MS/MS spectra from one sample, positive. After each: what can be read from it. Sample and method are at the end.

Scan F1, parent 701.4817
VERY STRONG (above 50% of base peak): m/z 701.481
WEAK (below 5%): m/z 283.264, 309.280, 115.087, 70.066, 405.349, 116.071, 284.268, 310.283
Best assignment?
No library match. Formula: undetermined. Small ions: 116.071 C5H10NO2+, 115.087 C5H11N2O+, 70.066 C4H8N+. RT 26.4 min.

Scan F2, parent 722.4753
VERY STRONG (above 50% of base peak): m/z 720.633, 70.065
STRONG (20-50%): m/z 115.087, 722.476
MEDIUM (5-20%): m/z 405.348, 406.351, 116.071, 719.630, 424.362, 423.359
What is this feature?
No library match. Formula: undetermined. Small ions: 116.071 C5H10NO2+, 115.087 C5H11N2O+, 70.065 C4H8N+. RT 26.4 min.

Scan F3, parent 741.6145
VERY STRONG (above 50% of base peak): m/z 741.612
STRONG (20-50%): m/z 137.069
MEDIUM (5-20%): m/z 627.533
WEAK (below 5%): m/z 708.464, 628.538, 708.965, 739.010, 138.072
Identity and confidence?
Tentatively CCCCCCCC=CCC=CCCCCCCCCCCCCCC(=O)OC(CCCCCC)CCCCCC(=O)NC(CCCN)C(=O)O or a related isomer (C44H82N2O5, [M+Na]+). Class: Carboxylic acids and derivatives. Another ion of the same compound would help confirm this. (p = 0.52). RT 26.5 min.
Peaks: 741.612 precursor | 137.069 C5H10N2NaO+

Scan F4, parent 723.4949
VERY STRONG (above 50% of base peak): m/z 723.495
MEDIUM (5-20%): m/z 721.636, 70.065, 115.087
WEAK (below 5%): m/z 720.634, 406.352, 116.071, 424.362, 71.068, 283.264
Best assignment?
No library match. Formula: undetermined. Small ions: 116.071 C5H10NO2+, 115.087 C5H11N2O+, 70.065 C4H8N+. RT 26.6 min.

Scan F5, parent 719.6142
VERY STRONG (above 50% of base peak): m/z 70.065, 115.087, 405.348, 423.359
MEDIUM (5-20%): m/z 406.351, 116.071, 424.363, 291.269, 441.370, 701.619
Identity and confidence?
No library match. Formula: undetermined. Small ions: 116.071 C5H10NO2+, 115.087 C5H11N2O+, 70.065 C4H8N+. RT 26.7 min.

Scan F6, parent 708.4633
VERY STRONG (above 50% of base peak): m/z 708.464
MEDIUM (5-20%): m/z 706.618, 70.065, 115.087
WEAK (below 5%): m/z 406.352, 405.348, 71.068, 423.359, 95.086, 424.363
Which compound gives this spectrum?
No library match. Formula: undetermined. Small ions: 115.087 C5H11N2O+, 95.086 C7H11+, 70.065 C4H8N+. RT 26.7 min.

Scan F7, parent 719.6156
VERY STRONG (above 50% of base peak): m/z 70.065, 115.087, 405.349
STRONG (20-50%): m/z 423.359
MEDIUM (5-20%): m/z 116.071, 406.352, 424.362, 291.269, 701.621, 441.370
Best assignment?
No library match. Formula: undetermined. Small ions: 116.071 C5H10NO2+, 115.087 C5H11N2O+, 70.065 C4H8N+. RT 27.2 min.

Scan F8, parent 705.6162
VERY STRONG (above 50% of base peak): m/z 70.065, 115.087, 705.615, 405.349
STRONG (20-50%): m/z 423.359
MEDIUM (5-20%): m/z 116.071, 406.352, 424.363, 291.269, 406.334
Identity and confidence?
Ion C43H81N2O5+, likely [M+H]+ of C43H80N2O5; structure open. Class: Carboxylic acids and derivatives. (p = 0.97). RT 27.5 min.
Candidates for C43H80N2O5 [M+H]+, with the chance of each: CCCCCCCCC=CCCCCCCCC(=O)OC(CCCCCCCC=CCCCCCCCC)CC(=O)NC(CCCN)C(=O)O (in silico), p=16% | none of these, p=84%
Peaks: 705.615 precursor | 423.359 C25H47N2O3+ | 406.334 C25H44NO3+ | 405.349 C25H45N2O2+ | 291.269 C20H35O+ | 116.071 C5H10NO2+ | 115.087 C5H11N2O+ | 70.065 C4H8N+

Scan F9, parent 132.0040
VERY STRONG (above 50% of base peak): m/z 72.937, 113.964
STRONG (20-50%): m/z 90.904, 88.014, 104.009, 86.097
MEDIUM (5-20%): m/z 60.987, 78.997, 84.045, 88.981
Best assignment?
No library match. Formula: undetermined. Losses from the precursor: CO to 104.009, CO2 to 88.014. RT 27.7 min.

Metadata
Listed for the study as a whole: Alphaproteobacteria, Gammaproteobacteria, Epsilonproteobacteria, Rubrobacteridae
Mass spectrometer: maXis
Preparation in this study: Cultures (100 mL, mostly ASW/HD 1:10) grown 3-5 days; biomass extracted with acetone, reconstituted in acetonitrile; UPLC C18 column, positive ESI, Bruker maXis HD QToF, data-dependent MS/MS.
Sample metadata: material: bacterial cells; method: C18 reversed phase, positive ESI, maXis QToF; extract: acetone extract of biomass
Data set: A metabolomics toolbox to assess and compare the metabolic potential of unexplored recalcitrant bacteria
Keywords: recalcitrant bacteria, marine bacteria, soil bacteria, novel bacteria species
